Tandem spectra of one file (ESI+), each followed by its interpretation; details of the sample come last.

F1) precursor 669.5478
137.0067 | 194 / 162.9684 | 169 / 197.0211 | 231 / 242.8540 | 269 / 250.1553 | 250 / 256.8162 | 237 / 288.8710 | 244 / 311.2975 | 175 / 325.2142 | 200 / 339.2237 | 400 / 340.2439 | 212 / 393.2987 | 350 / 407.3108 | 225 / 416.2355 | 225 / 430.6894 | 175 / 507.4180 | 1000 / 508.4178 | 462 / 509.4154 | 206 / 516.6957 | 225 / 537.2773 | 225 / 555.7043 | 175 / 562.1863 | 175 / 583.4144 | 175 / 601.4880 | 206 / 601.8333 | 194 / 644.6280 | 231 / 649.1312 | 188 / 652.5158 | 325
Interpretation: Neutral losses: NH3 to 652.5158, C5H8 to 601.4880. Formula: undetermined. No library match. RT 316 s.

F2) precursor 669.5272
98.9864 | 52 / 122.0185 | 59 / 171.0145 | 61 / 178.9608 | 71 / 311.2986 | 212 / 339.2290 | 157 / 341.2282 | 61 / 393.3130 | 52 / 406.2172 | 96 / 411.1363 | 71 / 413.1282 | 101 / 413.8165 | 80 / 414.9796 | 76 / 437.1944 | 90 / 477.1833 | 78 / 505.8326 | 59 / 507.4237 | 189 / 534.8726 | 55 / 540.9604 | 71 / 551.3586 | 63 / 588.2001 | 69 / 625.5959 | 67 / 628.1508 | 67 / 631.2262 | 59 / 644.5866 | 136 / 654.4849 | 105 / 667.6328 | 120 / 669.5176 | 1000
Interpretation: Tentative composition C34H73N2O10+. Another ion of the same compound would help confirm this. RT 314 s.

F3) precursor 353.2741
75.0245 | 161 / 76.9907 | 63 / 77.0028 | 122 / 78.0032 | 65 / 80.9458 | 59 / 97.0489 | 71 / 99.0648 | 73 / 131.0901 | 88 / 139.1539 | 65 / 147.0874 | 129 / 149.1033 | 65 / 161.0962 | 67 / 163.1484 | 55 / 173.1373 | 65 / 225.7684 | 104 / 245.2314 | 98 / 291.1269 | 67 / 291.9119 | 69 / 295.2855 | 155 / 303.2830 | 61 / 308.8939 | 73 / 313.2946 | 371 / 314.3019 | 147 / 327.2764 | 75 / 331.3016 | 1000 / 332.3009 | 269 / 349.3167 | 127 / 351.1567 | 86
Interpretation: Fragments with one fitting formula: 163.1484 C12H19+, 99.0648 C3H7N4+, 97.0489 C3H5N4+. Formula: undetermined. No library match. RT 340 s.

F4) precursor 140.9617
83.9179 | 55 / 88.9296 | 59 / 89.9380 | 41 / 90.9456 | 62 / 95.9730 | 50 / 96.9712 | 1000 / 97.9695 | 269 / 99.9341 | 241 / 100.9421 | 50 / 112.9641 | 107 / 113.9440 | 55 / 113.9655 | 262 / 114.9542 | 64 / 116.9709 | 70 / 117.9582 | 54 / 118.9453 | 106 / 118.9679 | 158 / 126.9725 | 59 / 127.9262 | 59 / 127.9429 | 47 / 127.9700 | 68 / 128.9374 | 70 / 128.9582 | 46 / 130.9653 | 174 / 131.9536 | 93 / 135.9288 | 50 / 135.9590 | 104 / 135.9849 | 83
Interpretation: Reads as inorganic or metal-containing ion. This scan alone may not settle the call. Estimated probability 0.78. RT 450 s.

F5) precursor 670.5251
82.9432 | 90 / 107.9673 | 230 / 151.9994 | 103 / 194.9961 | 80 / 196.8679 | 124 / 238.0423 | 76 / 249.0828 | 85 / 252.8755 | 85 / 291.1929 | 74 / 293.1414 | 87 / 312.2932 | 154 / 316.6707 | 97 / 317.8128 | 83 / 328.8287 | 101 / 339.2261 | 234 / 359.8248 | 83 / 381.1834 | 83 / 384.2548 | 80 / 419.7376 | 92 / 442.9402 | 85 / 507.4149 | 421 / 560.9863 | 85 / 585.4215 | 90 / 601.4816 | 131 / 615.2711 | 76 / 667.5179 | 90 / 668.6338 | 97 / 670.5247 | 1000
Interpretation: Tentative formulas, best first: C38H72NO8+ 0.19. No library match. RT 414 s.

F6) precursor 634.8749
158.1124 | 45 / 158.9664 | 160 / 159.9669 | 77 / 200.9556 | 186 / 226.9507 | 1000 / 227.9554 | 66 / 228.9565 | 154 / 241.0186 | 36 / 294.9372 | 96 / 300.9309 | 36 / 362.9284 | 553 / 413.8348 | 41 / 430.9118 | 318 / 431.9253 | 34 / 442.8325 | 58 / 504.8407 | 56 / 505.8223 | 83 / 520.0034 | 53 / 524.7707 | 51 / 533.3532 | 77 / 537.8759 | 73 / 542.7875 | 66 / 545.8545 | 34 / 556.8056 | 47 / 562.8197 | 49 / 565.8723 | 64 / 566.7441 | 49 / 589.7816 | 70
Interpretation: Reads as inorganic or metal-containing ion. Estimated probability 0.80. RT 13 s.

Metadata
Source: Homo sapiens
Mass spectrometer: maXis
Run details: run type: standard
Study: DrugMetabolism
